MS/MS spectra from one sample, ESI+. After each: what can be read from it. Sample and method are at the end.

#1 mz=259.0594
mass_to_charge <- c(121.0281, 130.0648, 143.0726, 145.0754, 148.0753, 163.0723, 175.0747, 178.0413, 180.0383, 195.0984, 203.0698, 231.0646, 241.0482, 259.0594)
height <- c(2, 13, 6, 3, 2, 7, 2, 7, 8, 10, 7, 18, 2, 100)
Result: C14H11O5+; most likely C14H10O5 as [M+H]+. No structure assigned. Retention time: 1.1 min.

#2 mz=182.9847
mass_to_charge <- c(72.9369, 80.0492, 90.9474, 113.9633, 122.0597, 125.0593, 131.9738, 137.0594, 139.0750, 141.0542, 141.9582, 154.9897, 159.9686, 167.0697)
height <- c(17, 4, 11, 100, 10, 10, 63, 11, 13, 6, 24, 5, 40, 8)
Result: Likely inorganic or metal-containing ion. Retention time: 1.1 min.

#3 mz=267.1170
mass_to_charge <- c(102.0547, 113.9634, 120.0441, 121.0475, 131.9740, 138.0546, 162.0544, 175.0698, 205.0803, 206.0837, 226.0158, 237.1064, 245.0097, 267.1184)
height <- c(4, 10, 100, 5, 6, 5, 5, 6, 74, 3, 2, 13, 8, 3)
label <- c("C4H8NO2+ (loss of C4H8N5NaO)", NA, NA, NA, NA, NA, NA, NA, "C6H10N6NaO+ (loss of C2H6O2)", NA, NA, "C7H14N6NaO2+ (loss of CH2O)", NA, "precursor")
Result: C8H16N6NaO3+; most likely C8H16N6O3 as [M+Na]+. No structure assigned. A better scan would help confirm this. Retention time: 1.1 min.
Candidates for C8H16N6O3 [M+Na]+, with the chance of each: COCN(COC)c1nc(N)nc(NCO)n1 0.34; COCNc1nc(NCO)nc(NCOC)n1 0.07; COCNc1nc(N)nc(N(CO)COC)n1 0.04; not listed 0.55

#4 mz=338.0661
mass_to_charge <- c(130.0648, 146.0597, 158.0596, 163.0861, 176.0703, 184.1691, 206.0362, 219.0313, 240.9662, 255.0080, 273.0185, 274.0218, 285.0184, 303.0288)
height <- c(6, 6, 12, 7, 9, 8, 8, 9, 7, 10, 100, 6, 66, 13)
label <- c("C9H8N+", "C9H8NO+ (loss of C3H10Cl2N2O3)", "C10H8NO+ (loss of C2H10Cl2N2O3)", "C9H11N2O+ (loss of C3H7Cl2NO3)", "C10H10NO2+ (loss of C2H8Cl2N2O2)", NA, "C11H9ClNO+ (loss of CH9ClN2O3)", "C11H8ClN2O+ (loss of CH10ClNO3)", NA, "C11H9Cl2N2O+ (loss of CH9NO3)", "C11H11Cl2N2O2+ (loss of CH7NO2)", NA, "C12H11Cl2N2O2+ (loss of 2 H2O + NH3)", "C12H13Cl2N2O3+ (loss of H2O + NH3)")
Result: C12H18Cl2N3O4+; most likely C12H14Cl2N2O4 as [M+NH4]+. No structure assigned. Class: Benzene and substituted derivatives. Retention time: 1.1 min.
Candidates for C12H14Cl2N2O4 [M+NH4]+, with the chance of each: NC(=O)c1ccc(C(O)C(CO)NC(=O)C(Cl)Cl)cc1 0.18; O=CNc1ccc(C(O)C(CO)NC(=O)C(Cl)Cl)cc1 (in silico) 0.12; not listed 0.70

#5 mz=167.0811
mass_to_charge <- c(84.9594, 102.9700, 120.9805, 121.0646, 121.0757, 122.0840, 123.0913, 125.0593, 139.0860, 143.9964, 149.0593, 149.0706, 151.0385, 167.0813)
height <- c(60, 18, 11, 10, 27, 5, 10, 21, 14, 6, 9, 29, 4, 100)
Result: C8H11N2O2+; most likely C8H10N2O2 as [M+H]+. No structure assigned. Retention time: 1.1 min.

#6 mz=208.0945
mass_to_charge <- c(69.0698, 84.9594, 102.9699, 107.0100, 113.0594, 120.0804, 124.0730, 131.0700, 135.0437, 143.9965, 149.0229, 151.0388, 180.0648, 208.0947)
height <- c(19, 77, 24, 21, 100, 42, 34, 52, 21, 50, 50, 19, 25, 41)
label <- c("C5H9+ (loss of C4H6NNaO3)", NA, NA, "C4H4NaO2+ (loss of C5H11NO)", "C6H9O2+ (loss of C3H6NNaO)", "C8H10N+ (loss of CH5NaO3)", "C5H11NNaO+ (loss of C4H4O2)", "C6H11O3+ (loss of C3H4NNa)", "C8H7O2+ (loss of CH8NNaO)", NA, NA, NA, NA, "precursor")
Result: Best ion formula, uncertain: C9H15NNaO3+. Another ion of the same compound would help confirm this. Retention time: 1.1 min.

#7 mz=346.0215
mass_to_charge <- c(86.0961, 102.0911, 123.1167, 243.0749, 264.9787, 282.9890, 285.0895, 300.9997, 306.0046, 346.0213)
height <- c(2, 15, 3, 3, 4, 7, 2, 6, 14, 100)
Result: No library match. No formula scored well. Precursor loses CH3NO to 300.9997. Fragments with one fitting formula: 123.1167 C9H15+, 102.0911 C5H12NO+, 86.0961 C5H12N+. Retention time: 1.2 min.

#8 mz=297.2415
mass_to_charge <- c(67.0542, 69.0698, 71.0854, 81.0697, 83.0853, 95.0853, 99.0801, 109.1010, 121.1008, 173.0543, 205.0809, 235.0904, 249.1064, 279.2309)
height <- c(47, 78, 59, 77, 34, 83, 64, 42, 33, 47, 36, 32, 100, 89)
label <- c("C5H7+", "C5H9+", "C5H11+", "C6H9+", "C6H11+", "C7H11+", "C6H11O+ (loss of C12H22O2)", "C8H13+ (loss of C10H20O3)", NA, NA, NA, NA, NA, "C18H31O2+ (loss of H2O)")
Result: The ion is C18H33O3+. Retention time: 1.2 min.

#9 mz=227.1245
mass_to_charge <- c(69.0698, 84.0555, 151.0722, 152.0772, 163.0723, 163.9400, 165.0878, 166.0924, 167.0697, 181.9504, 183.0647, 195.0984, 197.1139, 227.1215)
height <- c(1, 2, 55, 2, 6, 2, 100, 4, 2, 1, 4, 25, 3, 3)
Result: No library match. Ranked ion formulas (unconfirmed): C10H20NaO4+ (score 0.10, explains 64%). Precursor loses CH4O to 195.0984. Retention time: 1.2 min.

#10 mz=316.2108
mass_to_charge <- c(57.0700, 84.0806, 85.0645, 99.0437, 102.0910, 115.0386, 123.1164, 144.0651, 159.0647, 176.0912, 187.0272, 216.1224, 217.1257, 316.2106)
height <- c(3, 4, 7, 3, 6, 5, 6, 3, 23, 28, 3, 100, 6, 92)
label <- c(NA, "C5H10N+", "C5H9O+", NA, "C5H12NO+", "C5H7O3+", "C9H15+ (loss of C7H15NO5)", NA, "C7H11O4+ (loss of C9H19NO)", "C7H14NO4+ (loss of C9H16O)", NA, "C10H18NO4+ (loss of C6H12O)", NA, "precursor")
Result: Tentatively COC(=O)CCC(=O)OCCN1C(C)(C)CC(O)CC1(C)C (C16H29NO5, [M+H]+). Retention time: 1.2 min.
Candidates for C16H29NO5 [M+H]+, with the chance of each: COC(=O)CCC(=O)OCCN1C(C)(C)CC(O)CC1(C)C 0.66; C=C(CC(=O)OC)OOCCN1C(C)(C)CC(O)CC1(C)C 0.06; COC(=O)CCC(=O)OCCN1C(C)(C)CCC(O)C1(C)C 0.03; not listed 0.25

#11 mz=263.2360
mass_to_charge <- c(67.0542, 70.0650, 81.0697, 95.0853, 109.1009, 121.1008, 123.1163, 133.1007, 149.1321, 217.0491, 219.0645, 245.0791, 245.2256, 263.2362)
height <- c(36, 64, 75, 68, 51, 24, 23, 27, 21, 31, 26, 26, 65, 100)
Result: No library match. No formula scored well. Precursor loses H2O to 245.2256. Fragments with one fitting formula: 149.1321 C11H17+, 133.1007 C10H13+, 123.1163 C9H15+, 109.1009 C8H13+, 95.0853 C7H11+, 81.0697 C6H9+, 67.0542 C5H7+. Retention time: 1.2 min.

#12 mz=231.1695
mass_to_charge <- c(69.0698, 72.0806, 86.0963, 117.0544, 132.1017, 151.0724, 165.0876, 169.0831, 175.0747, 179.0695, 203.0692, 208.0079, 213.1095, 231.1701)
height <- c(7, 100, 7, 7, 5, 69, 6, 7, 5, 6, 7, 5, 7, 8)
label <- c("C5H9+ (loss of C6H14N2O3)", "C4H10N+ (loss of C7H13NO3)", "C5H12N+ (loss of C6H11NO3)", "C5H9O3+ (loss of C6H14N2)", "C6H14NO2+ (loss of C5H9NO)", NA, NA, NA, NA, NA, NA, NA, NA, "precursor")
Result: [M+H]+ of C11H22N2O3; a weak lead is H-Ile-Val-OH, CCC(C)C(N)C(=O)NC(C(=O)O)C(C)C or something close to it. Class: Carboxylic acids and derivatives. Retention time: 1.2 min.

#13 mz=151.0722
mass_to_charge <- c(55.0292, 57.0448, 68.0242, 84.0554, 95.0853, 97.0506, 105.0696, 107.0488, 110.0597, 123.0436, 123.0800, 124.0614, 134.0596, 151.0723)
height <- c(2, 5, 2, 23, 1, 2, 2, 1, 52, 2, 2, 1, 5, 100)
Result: The ion is C7H12NaO2+. Another ion of the same compound would help confirm this. Retention time: 1.2 min.

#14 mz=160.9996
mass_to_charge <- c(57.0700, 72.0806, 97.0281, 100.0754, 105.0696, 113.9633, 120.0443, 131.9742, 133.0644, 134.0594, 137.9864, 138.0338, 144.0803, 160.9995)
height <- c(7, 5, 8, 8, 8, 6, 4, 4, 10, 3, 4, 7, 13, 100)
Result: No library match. No formula scored well. Fragments with one fitting formula: 97.0281 C5H5O2+. Retention time: 1.3 min.

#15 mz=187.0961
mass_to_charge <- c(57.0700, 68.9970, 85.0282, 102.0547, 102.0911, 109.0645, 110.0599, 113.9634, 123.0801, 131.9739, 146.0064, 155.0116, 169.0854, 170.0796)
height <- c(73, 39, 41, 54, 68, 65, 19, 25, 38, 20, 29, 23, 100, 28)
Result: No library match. No formula scored well. Precursor loses H2O to 169.0854, CH2O2 + H2O to 123.0801. Fragments with one fitting formula: 123.0801 C8H11O+, 110.0599 C6H8NO+, 109.0645 C7H9O+, 85.0282 C4H5O2+, 57.0700 C4H9+. Retention time: 1.3 min.

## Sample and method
Source: Alternaria
MS platform: Q Exactive
Material: fungal culture extract
Extract: ethyl acetate
Method: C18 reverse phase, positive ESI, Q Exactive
Time: 3 weeks
Data set: Chemical and Genetic Fungal Diversity
Tags: LCMS, ALTERNARIA
